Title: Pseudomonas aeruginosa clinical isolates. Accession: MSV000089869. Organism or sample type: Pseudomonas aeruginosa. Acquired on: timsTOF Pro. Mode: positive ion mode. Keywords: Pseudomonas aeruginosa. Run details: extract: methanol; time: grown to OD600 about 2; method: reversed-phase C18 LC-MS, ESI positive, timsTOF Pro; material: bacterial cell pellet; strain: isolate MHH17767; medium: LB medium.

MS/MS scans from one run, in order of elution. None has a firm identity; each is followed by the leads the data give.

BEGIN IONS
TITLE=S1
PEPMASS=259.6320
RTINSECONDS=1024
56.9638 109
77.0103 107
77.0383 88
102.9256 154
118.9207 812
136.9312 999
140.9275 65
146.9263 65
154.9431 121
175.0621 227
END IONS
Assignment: Not annotated.

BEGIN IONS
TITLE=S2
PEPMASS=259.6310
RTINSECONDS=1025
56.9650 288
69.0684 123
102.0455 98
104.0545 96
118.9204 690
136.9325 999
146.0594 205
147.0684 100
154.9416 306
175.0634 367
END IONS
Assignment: No confident match or formula.

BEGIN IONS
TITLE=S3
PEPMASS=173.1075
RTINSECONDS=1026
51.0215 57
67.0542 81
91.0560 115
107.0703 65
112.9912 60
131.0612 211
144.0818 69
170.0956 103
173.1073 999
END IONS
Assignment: Ion formula probably C11H13N2+.

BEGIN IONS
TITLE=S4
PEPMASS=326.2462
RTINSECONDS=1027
98.9842 174
159.0691 211
163.0321 93
172.0764 999 C11H10NO+ loss of C11H22
173.0794 239
180.0790 65
185.0741 81
186.0919 111 C12H12NO+ loss of C10H20
199.0945 63
326.2484 781 C22H32NO+ precursor
END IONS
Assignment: Ion C22H32NO+, likely [M+H]+ of C22H31NO; structure open. This scan alone may not settle the call. (p = 0.79).
Candidates for C22H31NO [M+H]+, with the chance of each: 2-[(Z)-dodec-7-enyl]-1-methylquinolin-4-one, CCCCC=CCCCCCCc1cc(=O)c2ccccc2n1C (6%) | 2-[(Z)-dodec-5-enyl]-1-methylquinolin-4-one, CCCCCCC=CCCCCc1cc(=O)c2ccccc2n1C (4%) | not listed (90%)

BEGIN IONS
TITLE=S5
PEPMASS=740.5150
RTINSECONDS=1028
55.0538 256 C4H7+
69.0680 148
71.0480 148
83.0852 447 C6H11+
120.9668 463
164.0103 999
599.5026 260 C37H68NaO4+ loss of C2H8NO4P
697.4734 424
698.4775 214 C36H70NNaO8P+ loss of C3H6
740.5123 411 C39H76NNaO8P+ precursor
END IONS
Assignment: A weak lead: PE 34:1, C39H76NO8P, [M+Na]+. This scan alone may not settle the call. (p = 0.59)

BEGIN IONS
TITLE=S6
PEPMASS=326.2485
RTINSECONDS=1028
98.9837 219
105.0343 41 C7H5O+
130.0520 42
130.0653 60 C9H8N+ loss of C13H24O
135.1135 51
145.0518 112 C9H7NO+•
159.0690 353 C10H9NO+•
172.0761 800 C11H10NO+ loss of C11H22
173.0816 106
326.2484 999 C22H32NO+ precursor
END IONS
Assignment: Ion C22H32NO+, likely [M+H]+ of C22H31NO; structure open. This scan alone may not settle the call. (p = 0.80).
Candidates for C22H31NO [M+H]+, with the chance of each: 2-[(Z)-dodec-7-enyl]-1-methylquinolin-4-one, CCCCC=CCCCCCCc1cc(=O)c2ccccc2n1C (6%) | 2-[(Z)-dodec-5-enyl]-1-methylquinolin-4-one, CCCCCCC=CCCCCc1cc(=O)c2ccccc2n1C (4%) | not listed (90%)

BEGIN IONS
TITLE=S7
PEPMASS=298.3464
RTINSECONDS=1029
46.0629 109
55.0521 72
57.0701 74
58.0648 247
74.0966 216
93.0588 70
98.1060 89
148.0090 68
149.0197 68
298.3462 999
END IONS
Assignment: Composition C20H44N+; not identified further.

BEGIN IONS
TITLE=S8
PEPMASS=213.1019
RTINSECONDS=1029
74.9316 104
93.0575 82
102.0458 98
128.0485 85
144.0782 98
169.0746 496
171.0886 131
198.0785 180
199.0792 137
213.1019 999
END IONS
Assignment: Composition C13H13N2O+; not identified further.

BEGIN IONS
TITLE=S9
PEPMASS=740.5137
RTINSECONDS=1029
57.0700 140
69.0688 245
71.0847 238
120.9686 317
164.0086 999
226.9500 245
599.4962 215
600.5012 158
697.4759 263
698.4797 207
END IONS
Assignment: Precursor loses C2H8NO4P to 599.4962. Fragments with one fitting formula: 71.0847 C5H11+, 57.0700 C4H9+.

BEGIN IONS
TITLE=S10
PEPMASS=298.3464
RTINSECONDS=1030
46.0638 24
57.0706 33 C4H9+
58.0635 23
71.0840 15
72.0792 44
74.0958 131 C4H12N+
118.9214 15
121.0412 12
159.0690 16
298.3465 999 C20H44N+ precursor
END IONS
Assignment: Composition C20H44N+; not identified further. Likely class: Organonitrogen compounds. This scan alone may not settle the call. (p = 0.98)

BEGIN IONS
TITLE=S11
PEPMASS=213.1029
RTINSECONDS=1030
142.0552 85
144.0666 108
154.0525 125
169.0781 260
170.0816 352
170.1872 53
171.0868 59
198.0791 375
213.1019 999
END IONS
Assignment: Composition C13H13N2O+; not identified further. This scan alone may not settle the call.

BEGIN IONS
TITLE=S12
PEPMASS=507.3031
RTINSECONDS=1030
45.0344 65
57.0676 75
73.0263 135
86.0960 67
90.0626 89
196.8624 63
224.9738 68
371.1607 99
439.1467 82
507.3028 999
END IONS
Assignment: Fragments with one fitting formula: 86.0960 C5H12N+, 45.0344 C2H5O+. Often a marker: 86.0960 (leucine or isoleucine immonium); isomers are possible.

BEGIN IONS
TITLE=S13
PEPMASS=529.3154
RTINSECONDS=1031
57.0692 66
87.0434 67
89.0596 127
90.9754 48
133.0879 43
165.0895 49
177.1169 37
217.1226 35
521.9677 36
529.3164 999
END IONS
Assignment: Fragments with one fitting formula: 89.0596 C4H9O2+, 87.0434 C4H7O2+, 57.0692 C4H9+. Often a marker: 89.0596 (polyethylene glycol unit); isomers are possible.

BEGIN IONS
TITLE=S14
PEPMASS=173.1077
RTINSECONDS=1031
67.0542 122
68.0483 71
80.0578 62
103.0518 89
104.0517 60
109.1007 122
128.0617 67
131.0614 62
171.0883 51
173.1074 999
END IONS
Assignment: Ion formula probably C11H13N2+.

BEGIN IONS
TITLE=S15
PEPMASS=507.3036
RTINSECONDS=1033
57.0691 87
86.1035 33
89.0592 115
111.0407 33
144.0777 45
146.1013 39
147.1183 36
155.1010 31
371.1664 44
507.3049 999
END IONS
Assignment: Fragments with one fitting formula: 89.0592 C4H9O2+, 57.0691 C4H9+. Often a marker: 89.0592 (polyethylene glycol unit); isomers are possible.

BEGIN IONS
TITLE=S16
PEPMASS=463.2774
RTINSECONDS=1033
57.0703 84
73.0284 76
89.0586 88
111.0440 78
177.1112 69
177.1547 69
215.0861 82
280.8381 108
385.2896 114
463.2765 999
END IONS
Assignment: Fragments with one fitting formula: 73.0284 C3H5O2+, 57.0703 C4H9+.

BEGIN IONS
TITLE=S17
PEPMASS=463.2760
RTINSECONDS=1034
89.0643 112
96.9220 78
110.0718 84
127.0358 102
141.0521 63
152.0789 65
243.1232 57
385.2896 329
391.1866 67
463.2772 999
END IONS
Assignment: Not annotated.

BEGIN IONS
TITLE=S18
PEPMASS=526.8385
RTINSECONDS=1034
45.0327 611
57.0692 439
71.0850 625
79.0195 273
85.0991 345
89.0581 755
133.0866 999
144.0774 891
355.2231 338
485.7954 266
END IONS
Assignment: Fragments with one fitting formula: 133.0866 C6H13O3+, 71.0850 C5H11+, 57.0692 C4H9+, 45.0327 C2H5O+. Often a marker: 133.0866 (polyethylene glycol unit); isomers are possible.

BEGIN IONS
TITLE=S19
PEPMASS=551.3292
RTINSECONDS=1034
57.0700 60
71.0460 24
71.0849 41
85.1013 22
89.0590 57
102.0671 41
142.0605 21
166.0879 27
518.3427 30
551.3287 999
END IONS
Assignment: Fragments with one fitting formula: 142.0605 C5H8N3O2+, 89.0590 C4H9O2+, 85.1013 C6H13+, 71.0849 C5H11+, 57.0700 C4H9+. Often a marker: 89.0590 (polyethylene glycol unit); isomers are possible.

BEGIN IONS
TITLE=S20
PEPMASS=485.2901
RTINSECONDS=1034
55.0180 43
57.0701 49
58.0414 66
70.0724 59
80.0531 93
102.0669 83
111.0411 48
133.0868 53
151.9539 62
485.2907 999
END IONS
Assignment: Fragments with one fitting formula: 133.0868 C6H13O3+, 57.0701 C4H9+, 55.0180 C3H3O+. Often a marker: 133.0868 (polyethylene glycol unit); isomers are possible.

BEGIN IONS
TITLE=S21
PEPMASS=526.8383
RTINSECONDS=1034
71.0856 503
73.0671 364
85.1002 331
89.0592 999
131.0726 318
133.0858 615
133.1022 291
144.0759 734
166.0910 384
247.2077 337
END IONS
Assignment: Fragments with one fitting formula: 133.1022 C10H13+, 89.0592 C4H9O2+, 71.0856 C5H11+. Often a marker: 89.0592 (polyethylene glycol unit); isomers are possible.

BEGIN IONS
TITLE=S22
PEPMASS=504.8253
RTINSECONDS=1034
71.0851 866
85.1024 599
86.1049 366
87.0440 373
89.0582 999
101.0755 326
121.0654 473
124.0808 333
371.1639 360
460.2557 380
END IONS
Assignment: Fragments with one fitting formula: 121.0654 C8H9O+, 87.0440 C4H7O2+, 71.0851 C5H11+.

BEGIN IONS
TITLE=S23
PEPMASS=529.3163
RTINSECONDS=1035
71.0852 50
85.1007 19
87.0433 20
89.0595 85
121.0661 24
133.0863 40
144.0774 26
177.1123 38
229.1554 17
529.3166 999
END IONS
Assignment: Ion formula probably C31H45O7+.

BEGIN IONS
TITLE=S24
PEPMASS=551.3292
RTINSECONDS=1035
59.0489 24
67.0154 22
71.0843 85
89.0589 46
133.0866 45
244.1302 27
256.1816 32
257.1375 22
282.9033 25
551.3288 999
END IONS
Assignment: Fragments with one fitting formula: 133.0866 C6H13O3+, 89.0589 C4H9O2+, 59.0489 C3H7O+. Often a marker: 133.0866 (polyethylene glycol unit), 89.0589 (polyethylene glycol unit); isomers are possible.

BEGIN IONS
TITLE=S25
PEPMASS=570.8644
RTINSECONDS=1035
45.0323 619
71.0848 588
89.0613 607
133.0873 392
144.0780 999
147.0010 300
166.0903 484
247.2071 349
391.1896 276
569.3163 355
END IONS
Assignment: Fragments with one fitting formula: 71.0848 C5H11+.

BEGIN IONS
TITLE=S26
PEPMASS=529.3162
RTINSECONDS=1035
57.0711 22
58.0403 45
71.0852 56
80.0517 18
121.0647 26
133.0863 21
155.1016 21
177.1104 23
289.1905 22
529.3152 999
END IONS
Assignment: Fragments with one fitting formula: 133.0863 C6H13O3+, 71.0852 C5H11+. Often a marker: 133.0863 (polyethylene glycol unit); isomers are possible.

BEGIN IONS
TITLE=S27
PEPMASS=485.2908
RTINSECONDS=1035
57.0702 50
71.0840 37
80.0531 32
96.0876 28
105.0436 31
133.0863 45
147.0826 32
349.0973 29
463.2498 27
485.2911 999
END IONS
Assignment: Fragments with one fitting formula: 133.0863 C6H13O3+, 57.0702 C4H9+. Often a marker: 133.0863 (polyethylene glycol unit); isomers are possible.

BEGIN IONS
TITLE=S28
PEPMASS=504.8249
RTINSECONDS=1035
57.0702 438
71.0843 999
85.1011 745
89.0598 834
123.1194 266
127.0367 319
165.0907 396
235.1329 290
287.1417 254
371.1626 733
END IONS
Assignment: Fragments with one fitting formula: 89.0598 C4H9O2+, 85.1011 C6H13+, 57.0702 C4H9+. Often a marker: 89.0598 (polyethylene glycol unit); isomers are possible.

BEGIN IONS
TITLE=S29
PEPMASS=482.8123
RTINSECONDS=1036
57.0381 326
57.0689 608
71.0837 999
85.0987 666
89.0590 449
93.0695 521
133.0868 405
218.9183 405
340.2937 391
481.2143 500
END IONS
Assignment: Fragments with one fitting formula: 133.0868 C6H13O3+, 93.0695 C7H9+, 89.0590 C4H9O2+. Often a marker: 133.0868 (polyethylene glycol unit), 89.0590 (polyethylene glycol unit); isomers are possible.

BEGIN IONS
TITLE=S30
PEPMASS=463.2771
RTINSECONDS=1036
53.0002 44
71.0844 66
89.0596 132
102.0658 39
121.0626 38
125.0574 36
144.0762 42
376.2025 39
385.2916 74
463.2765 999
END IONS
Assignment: Fragments with one fitting formula: 144.0762 C5H10N3O2+, 102.0658 C3H8N3O+, 89.0596 C4H9O2+. Often a marker: 89.0596 (polyethylene glycol unit); isomers are possible.
